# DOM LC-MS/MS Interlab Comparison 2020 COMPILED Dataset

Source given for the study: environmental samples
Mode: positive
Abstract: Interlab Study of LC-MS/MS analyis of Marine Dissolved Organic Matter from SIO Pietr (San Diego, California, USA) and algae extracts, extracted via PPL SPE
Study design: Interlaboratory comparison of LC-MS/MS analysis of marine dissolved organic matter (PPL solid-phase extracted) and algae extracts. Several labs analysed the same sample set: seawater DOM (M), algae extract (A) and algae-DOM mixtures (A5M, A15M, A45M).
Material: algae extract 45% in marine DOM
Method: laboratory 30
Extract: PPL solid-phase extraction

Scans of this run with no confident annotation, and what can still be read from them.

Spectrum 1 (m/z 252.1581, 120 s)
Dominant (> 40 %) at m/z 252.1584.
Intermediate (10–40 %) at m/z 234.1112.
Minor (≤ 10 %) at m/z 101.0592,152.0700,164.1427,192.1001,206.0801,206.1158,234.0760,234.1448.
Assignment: Ion formula probably C14H22NO3+.

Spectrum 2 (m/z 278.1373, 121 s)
Dominant (> 40 %) at m/z 278.1382 [C15H20NO4+ (precursor)].
Minor (≤ 10 %) at m/z 126.0905 [C7H12NO+],163.0856,176.1425 [C12H18N+],206.0655,232.1144,232.1324 [C14H18NO2+ loss of CH2O2],260.1087,260.1294,261.1230.
Assignment: Ion formula probably C15H20NO4+.

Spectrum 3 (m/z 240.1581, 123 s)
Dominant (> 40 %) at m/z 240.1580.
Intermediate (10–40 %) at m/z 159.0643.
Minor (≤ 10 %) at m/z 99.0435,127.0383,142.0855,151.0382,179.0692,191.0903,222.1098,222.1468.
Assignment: Composition C13H22NO3+; not identified further.

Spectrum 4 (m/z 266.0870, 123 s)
Dominant (> 40 %) at m/z 162.0765 [C7H8N5+],206.0659 [C8H8N5O2+ loss of C2H4O2],266.0849 [C10H12N5O4+ (precursor)].
Intermediate (10–40 %) at m/z 127.0383 [C6H7O3+],136.0612 [C5H6N5+],188.0556 [C8H6N5O+ loss of C2H6O3],248.1287.
Minor (≤ 10 %) at m/z 113.0227 [C5H5O3+],220.0793,248.0952.
Assignment: Ion C10H12N5O4+, likely [M+H]+ of C10H11N5O4; structure open. Class: Carboxylic acids and derivatives.

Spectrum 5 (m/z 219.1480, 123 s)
Dominant (> 40 %) at m/z 219.1478 [C13H19N2O+ (precursor)].
Intermediate (10–40 %) at m/z 97.0643 [C6H9O+],160.0748 [C10H10NO+ loss of C3H9N].
Minor (≤ 10 %) at m/z 59.0491 [C3H7O+],60.0443 [C2H6NO+],60.0807 [C3H10N+],125.0590,129.0539,132.1011,157.0851.
Assignment: Ion C13H19N2O+, likely [M+H]+ of C13H18N2O; structure open.

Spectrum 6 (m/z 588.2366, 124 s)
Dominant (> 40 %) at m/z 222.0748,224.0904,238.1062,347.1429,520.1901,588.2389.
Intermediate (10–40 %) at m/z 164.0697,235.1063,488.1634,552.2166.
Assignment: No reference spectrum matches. Ranked ion formulas (unconfirmed): C25H38N3O13+ (94% of fragment height). Precursor loses 2 H2O to 552.2166.

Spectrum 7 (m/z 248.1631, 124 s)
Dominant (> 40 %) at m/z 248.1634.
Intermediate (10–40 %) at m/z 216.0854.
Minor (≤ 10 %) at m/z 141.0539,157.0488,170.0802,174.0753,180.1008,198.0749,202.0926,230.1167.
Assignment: Composition C15H22NO2+; not identified further. This scan alone may not settle the call.

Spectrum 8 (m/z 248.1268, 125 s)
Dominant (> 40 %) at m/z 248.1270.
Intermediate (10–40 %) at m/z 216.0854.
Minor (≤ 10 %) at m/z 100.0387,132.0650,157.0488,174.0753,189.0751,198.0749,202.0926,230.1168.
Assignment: Ion formula probably C14H18NO3+.

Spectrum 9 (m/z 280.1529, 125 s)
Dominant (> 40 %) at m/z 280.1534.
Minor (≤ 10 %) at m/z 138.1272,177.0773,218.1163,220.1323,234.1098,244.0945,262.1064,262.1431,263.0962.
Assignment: Ion formula probably C15H22NO4+.

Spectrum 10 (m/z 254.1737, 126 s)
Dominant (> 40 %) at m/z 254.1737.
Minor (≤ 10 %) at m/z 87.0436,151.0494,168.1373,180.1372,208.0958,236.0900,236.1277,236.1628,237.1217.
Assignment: Ion formula probably C14H24NO3+.

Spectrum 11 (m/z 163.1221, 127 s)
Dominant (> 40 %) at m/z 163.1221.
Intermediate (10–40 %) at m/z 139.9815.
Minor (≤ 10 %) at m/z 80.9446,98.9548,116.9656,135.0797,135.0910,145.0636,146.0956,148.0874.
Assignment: Composition C10H15N2+; not identified further. This ion alone may not settle the call.

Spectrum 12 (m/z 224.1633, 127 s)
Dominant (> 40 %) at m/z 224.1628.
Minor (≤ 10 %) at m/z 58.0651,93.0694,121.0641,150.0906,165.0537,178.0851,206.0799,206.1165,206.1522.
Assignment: Ion formula probably C13H22NO2+. This scan alone may not settle the call.

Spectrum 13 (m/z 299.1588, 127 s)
Dominant (> 40 %) at m/z 299.1590 [C14H23N2O5+ (precursor)].
Intermediate (10–40 %) at m/z 255.0959 [C11H15N2O5+ loss of C3H8].
Minor (≤ 10 %) at m/z 185.0911 [C8H13N2O3+],186.1121 [C9H16NO3+],187.1148,253.1169 [C12H17N2O4+ loss of C2H6O],281.1112,281.1487 [C14H21N2O4+ loss of H2O],281.1916,284.1352 [C13H20N2O5+•].
Assignment: Ion C14H23N2O5+, likely [M+H]+ of C14H22N2O5; structure open.

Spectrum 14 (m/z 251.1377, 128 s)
Dominant (> 40 %) at m/z 251.1380 [C13H19N2O3+ (precursor)].
Intermediate (10–40 %) at m/z 146.0592 [C9H8NO+],233.1272 [C13H17N2O2+ loss of H2O].
Minor (≤ 10 %) at m/z 88.0388 [C3H6NO2+],189.1377 [C12H17N2+ loss of CH2O3],205.0987,205.1330 [C12H17N2O+ loss of CH2O2],219.1115 [C12H15N2O2+ loss of CH4O],233.0916,234.1111 [C13H16NO3+ loss of NH3].
Assignment: Ion C13H19N2O3+, likely [M+H]+ of C13H18N2O3; structure open.

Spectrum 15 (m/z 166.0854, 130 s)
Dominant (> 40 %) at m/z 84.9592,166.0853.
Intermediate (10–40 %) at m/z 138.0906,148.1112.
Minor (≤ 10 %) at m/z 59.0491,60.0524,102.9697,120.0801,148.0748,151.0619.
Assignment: Ion C9H12NO2+, likely [M+H]+ of C9H11NO2; structure open.

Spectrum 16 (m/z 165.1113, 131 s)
Dominant (> 40 %) at m/z 59.0491 [C3H7O+],103.0748 [C5H11O2+ (*CCOCCOC)].
Intermediate (10–40 %) at m/z 89.0592 [C4H9O2+ loss of C3H8O2].
Minor (≤ 10 %) at m/z 120.0801,138.0906,148.1112.
Assignment: Likely Triethylene glycol monomethyl ether, COCCOCCOCCO (C7H16O4, [M+H]+). Class: Organooxygen compounds.
Chance of each structure for C7H16O4 [M+H]+: Triethylene glycol monomethyl ether, COCCOCCOCCO: 74% | other: 26%

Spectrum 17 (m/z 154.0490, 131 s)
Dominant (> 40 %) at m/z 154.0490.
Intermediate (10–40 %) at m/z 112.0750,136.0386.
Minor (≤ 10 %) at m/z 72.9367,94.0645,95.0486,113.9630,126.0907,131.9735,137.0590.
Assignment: Composition C7H8NO3+; not identified further.

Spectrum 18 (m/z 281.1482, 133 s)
Dominant (> 40 %) at m/z 281.1479 [C14H21N2O4+ (precursor)].
Intermediate (10–40 %) at m/z 136.0611,245.1270 [C14H17N2O2+ loss of 2 H2O],263.1374 [C14H19N2O3+ loss of H2O].
Minor (≤ 10 %) at m/z 162.0400,193.1326 [C11H17N2O+ loss of C3H4O3],207.1122 [C11H15N2O2+ loss of C3H6O2],219.1474 [C13H19N2O+ loss of CH2O3],237.1218 [C12H17N2O3+ loss of C2H4O],263.1023.
Assignment: Ion formula probably C14H21N2O4+.

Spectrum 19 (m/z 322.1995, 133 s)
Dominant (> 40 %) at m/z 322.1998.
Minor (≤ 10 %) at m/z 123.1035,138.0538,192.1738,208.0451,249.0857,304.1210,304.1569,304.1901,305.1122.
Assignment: Composition C18H28NO4+; not identified further. This scan alone may not settle the call.

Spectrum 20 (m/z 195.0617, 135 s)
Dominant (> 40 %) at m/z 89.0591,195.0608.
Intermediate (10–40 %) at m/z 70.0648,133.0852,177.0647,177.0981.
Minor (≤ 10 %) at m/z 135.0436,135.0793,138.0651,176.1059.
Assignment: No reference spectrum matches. No formula scored well. By mass alone: 138.0651 C6H8N3O+, 89.0591 C4H9O2+.

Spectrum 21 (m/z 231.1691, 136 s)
Dominant (> 40 %) at m/z 86.0959 [C5H12N+].
Minor (≤ 10 %) at m/z 69.0696,145.0963,231.1697 [C11H23N2O3+ (precursor)].
Assignment: [M+H]+ of C11H22N2O3; a weak lead is H-Ile-Val-OH, CCC(C)C(N)C(=O)NC(C(=O)O)C(C)C or something close to it. Class: Carboxylic acids and derivatives.
Chance of each structure for C11H22N2O3 [M+H]+: H-Ile-Val-OH, CCC(C)C(N)C(=O)NC(C(=O)O)C(C)C: 41% | Leucylvaline, CC(C)CC(N)C(=O)NC(C(=O)O)C(C)C: 6% | other: 53%

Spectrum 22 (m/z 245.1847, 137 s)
Dominant (> 40 %) at m/z 114.0907 [C6H12NO+ (*C(=O)CCCCCN)],228.1582 [C12H22NO3+ loss of NH3],245.1850 [C12H25N2O3+ (precursor)].
Intermediate (10–40 %) at m/z 132.1012 [C6H14NO2+ (*NCCCCCC(=O)O)],227.1740 [C12H23N2O2+ loss of H2O].
Minor (≤ 10 %) at m/z 69.0695 [C5H9+],96.0802 [C6H10N+],115.0747 [C6H11O2+ (*CCCCCC(=O)O)],182.0958,227.0797.
Assignment: Likely N-(6-aminohexanoyl)-6-aminohexanoic acid, NCCCCCC(=O)NCCCCCC(=O)O (C12H24N2O3, [M+H]+). Class: Fatty Acyls.
Chance of each structure for C12H24N2O3 [M+H]+: N-(6-aminohexanoyl)-6-aminohexanoic acid, NCCCCCC(=O)NCCCCCC(=O)O: 73% | other: 27%

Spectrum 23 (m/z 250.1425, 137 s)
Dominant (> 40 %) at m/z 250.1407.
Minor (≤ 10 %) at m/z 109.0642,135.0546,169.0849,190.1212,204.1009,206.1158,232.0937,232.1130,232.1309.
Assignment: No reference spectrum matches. No formula scored well. Precursor loses H2O to 232.1309, C2H6O to 204.1009, C2H4O2 to 190.1212. By mass alone: 169.0849 C9H13O3+, 109.0642 C7H9O+.

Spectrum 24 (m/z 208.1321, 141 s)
Dominant (> 40 %) at m/z 208.1320 [C12H18NO2+ (precursor)].
Minor (≤ 10 %) at m/z 96.0802 [C6H10N+],149.0954 [C10H13O+ loss of C2H5NO],150.0994,162.0902 [C10H12NO+ loss of C2H6O],166.0851 [C9H12NO2+ loss of C3H6],190.0487,190.0849,190.1210 [C12H16NO+ loss of H2O],191.0324.
Assignment: Composition C12H18NO2+; not identified further.

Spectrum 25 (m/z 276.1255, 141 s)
Dominant (> 40 %) at m/z 85.0279 [C4H5O2+],276.1245 [C12H22NO4S+ (precursor)].
Intermediate (10–40 %) at m/z 115.0206 [C5H7OS+],217.0517 [C9H13O4S+ loss of C3H9N].
Minor (≤ 10 %) at m/z 60.0807 [C3H10N+].
Assignment: Ion formula probably C12H22NO4S+.

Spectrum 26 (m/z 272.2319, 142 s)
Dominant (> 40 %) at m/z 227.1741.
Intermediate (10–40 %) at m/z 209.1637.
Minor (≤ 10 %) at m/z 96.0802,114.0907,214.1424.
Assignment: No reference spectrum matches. Ranked ion formulas (unconfirmed): C14H30N3O2+ (76% of fragment height). Top candidate: [M+H]+ of C14H29N3O2. If C14H30N3O2+: peaks explained: 227.1741 C12H23N2O2+, 209.1637 C12H21N2O+, 114.0907 C6H12NO+, 96.0802 C6H10N+. Precursor loses C2H7N to 227.1741.

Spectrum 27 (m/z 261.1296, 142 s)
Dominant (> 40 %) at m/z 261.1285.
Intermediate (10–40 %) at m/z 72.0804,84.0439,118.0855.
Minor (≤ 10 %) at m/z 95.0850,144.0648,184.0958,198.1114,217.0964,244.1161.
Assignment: Composition C10H22NaO6+; not identified further. This ion alone may not settle the call.

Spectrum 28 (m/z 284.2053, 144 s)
Dominant (> 40 %) at m/z 89.0592 [C4H9O2+],133.0852 [C6H13O3+],239.1475 [C10H23O6+ loss of C2H7N].
Minor (≤ 10 %) at m/z 72.8774,151.0955,177.1110,195.1216.
Assignment: Tentatively 3,6,9,12,15-Pentaoxaheptadecan-1-ol, CCOCCOCCOCCOCCOCCO (C12H26O6, [M+NH4]+). Class: Organooxygen compounds.
Chance of each structure for C12H26O6 [M+NH4]+: 3,6,9,12,15-Pentaoxaheptadecan-1-ol, CCOCCOCCOCCOCCOCCO: 54% | other: 46%

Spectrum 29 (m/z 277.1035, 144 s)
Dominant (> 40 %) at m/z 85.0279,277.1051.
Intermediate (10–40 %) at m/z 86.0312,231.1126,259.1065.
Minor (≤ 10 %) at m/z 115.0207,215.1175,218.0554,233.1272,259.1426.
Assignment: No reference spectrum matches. No formula scored well. By mass alone: 85.0279 C4H5O2+.

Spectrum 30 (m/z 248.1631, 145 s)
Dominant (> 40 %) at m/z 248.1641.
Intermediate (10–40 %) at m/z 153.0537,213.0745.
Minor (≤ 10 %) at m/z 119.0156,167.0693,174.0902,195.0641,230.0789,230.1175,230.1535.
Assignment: Composition C15H22NO2+; not identified further. This scan alone may not settle the call.
